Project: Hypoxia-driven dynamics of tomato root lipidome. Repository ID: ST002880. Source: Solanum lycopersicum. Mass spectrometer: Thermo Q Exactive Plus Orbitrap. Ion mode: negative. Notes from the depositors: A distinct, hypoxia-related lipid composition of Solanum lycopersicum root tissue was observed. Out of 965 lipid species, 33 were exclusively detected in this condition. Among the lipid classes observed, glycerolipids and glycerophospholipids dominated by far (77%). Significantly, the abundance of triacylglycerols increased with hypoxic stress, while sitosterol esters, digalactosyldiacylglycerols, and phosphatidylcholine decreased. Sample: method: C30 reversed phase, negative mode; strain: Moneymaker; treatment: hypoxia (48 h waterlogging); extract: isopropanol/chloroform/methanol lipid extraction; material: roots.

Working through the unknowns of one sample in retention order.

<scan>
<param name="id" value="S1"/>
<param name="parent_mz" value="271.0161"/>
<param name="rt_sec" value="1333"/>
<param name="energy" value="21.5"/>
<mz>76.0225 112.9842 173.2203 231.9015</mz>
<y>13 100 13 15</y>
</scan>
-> Reads as inorganic or metal-containing ion.

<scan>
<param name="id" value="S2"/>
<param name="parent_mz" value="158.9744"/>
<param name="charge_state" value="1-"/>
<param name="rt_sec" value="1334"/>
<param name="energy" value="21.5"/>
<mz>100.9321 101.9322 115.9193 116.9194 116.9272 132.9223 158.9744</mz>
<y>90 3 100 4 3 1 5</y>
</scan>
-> Reads as inorganic or metal-containing ion.

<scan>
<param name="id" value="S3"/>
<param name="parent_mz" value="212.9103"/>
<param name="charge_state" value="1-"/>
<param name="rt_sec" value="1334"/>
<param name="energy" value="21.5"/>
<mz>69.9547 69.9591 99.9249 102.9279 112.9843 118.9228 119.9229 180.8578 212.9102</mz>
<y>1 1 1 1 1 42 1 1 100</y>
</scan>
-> Reads as inorganic or metal-containing ion.

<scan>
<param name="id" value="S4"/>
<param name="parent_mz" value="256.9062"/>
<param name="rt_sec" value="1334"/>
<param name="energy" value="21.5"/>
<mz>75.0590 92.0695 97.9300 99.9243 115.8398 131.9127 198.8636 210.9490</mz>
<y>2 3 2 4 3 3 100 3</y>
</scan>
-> Reads as inorganic or metal-containing ion. This scan alone may not settle the call.

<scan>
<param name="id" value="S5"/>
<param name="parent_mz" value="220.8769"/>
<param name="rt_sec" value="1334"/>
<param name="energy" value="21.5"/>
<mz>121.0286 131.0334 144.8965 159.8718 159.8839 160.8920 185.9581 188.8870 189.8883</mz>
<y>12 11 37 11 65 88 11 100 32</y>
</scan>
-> Reads as inorganic or metal-containing ion.

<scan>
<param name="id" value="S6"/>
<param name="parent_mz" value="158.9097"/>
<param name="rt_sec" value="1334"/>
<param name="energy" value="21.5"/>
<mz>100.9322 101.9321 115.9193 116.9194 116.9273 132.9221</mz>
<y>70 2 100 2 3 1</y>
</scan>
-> Reads as inorganic or metal-containing ion. The spectrum may be mixed.

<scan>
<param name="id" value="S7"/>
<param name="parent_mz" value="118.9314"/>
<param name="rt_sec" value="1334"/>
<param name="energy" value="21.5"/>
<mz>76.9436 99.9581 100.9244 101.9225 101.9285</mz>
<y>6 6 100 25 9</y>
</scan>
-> Reads as inorganic or metal-containing ion. The spectrum may be mixed.

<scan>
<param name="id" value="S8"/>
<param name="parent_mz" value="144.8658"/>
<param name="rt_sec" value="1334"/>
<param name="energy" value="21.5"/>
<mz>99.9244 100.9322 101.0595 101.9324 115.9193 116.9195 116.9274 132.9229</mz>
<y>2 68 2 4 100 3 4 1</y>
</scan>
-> Reads as inorganic or metal-containing ion. The spectrum may be mixed.

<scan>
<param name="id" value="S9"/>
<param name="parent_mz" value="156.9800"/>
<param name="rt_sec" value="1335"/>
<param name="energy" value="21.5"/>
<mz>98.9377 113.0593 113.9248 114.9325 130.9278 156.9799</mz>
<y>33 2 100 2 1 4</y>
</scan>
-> Reads as inorganic or metal-containing ion.

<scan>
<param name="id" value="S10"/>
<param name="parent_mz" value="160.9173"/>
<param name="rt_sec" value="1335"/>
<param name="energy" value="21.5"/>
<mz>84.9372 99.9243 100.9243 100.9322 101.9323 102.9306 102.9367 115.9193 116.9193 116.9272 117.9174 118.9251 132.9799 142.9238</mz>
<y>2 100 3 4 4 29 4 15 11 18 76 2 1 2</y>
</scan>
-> Reads as inorganic or metal-containing ion. The spectrum may be mixed.

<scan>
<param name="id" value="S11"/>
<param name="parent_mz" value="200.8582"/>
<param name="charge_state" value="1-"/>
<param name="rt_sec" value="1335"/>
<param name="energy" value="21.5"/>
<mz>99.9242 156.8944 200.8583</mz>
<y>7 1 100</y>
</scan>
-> Reads as inorganic or metal-containing ion. This scan alone may not settle the call.

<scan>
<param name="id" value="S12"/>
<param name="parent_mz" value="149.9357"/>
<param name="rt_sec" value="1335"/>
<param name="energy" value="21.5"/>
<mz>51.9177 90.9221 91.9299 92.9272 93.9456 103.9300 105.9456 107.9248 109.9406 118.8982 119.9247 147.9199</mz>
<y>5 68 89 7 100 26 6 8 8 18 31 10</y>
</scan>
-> Reads as inorganic or metal-containing ion.

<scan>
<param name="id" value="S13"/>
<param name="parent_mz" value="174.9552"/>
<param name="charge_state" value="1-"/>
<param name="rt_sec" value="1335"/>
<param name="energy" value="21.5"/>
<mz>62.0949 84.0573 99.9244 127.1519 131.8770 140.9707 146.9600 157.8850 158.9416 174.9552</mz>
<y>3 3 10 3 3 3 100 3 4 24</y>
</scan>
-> Reads as inorganic or metal-containing ion. This scan alone may not settle the call.

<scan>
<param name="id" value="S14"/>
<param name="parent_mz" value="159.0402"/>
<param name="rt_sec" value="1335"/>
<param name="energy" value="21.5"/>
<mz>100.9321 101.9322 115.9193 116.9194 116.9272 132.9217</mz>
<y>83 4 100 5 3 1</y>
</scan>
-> Reads as inorganic or metal-containing ion. The spectrum may be mixed.

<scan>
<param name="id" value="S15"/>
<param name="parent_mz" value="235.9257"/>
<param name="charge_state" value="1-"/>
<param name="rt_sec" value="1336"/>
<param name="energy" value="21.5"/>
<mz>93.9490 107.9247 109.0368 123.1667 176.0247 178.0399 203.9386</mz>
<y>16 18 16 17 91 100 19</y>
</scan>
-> Reads as inorganic or metal-containing ion. This scan alone may not settle the call. The spectrum may be mixed.

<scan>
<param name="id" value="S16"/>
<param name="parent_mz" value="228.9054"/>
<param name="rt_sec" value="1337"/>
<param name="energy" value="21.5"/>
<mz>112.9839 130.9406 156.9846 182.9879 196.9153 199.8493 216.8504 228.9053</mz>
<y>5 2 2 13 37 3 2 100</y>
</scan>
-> Reads as inorganic or metal-containing ion.

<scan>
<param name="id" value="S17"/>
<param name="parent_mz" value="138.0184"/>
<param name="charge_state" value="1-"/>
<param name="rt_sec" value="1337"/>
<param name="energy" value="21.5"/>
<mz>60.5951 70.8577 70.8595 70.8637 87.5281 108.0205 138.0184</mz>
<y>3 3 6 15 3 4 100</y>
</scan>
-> Reads as inorganic or metal-containing ion. This scan alone may not settle the call.

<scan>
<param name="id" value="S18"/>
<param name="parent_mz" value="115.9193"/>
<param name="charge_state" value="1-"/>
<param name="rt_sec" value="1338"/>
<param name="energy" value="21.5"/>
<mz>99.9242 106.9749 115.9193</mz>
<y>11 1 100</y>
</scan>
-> Reads as inorganic or metal-containing ion. This scan alone may not settle the call.

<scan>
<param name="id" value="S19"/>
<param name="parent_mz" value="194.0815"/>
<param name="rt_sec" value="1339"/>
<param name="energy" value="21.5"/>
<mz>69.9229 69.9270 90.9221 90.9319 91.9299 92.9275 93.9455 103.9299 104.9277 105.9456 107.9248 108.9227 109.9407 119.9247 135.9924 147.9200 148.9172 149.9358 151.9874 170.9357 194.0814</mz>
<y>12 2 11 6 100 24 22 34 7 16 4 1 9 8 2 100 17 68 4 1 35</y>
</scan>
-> Reads as inorganic or metal-containing ion. The spectrum may be mixed.
